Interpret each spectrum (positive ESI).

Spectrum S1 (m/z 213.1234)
{70.0652, 100} C4H8N+ (C6H9NO3 lost)
{213.1234, 73} C10H17N2O3+ (precursor)
{116.0707, 27} C5H10NO2+ (C5H7NO lost)
[M+H]+ of C10H16N2O3; a weak lead is Pro-Pro, O=C(O)C1CCCN1C(=O)C1CCCN1 or something close to it. (p = 0.68). It comes off at 87 s.
Structure candidates for C10H16N2O3 [M+H]+, most likely first: 68% Pro-Pro, O=C(O)C1CCCN1C(=O)C1CCCN1 | 32% none of these

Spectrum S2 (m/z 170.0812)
{152.0707, 100} C8H10NO2+ (H2O lost)
{170.0813, 31} C8H12NO3+ (precursor)
{134.0600, 16} C8H8NO+ (2 H2O lost)
{72.0809, 3}
{100.9910, 2}
[M+H]+ of C8H11NO3, probably pyridoxine, Cc1ncc(CO)c(CO)c1O. Likely class: Pyridines and derivatives. (p = 0.90). It comes off at 87 s.
Structure candidates for C8H11NO3 [M+H]+, most likely first: 90% pyridoxine, Cc1ncc(CO)c(CO)c1O | 10% none of these

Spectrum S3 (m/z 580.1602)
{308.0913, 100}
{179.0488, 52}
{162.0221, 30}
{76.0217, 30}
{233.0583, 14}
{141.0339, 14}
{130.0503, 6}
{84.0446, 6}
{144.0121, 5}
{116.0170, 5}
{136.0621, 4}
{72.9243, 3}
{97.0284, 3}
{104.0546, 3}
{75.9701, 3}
By mass alone: 130.0503 C5H8NO3+, 84.0446 C4H6NO+. Candidate ion formulas, none certain: C25H30N3O11S+, score 0.41. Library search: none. It comes off at 88 s.

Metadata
Mass spectrometer: Q Exactive HF
Preparation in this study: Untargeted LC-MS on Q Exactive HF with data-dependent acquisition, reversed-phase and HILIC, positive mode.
Sample: run type: pooled QC; method: reversed-phase LC, positive mode, DDA
Study: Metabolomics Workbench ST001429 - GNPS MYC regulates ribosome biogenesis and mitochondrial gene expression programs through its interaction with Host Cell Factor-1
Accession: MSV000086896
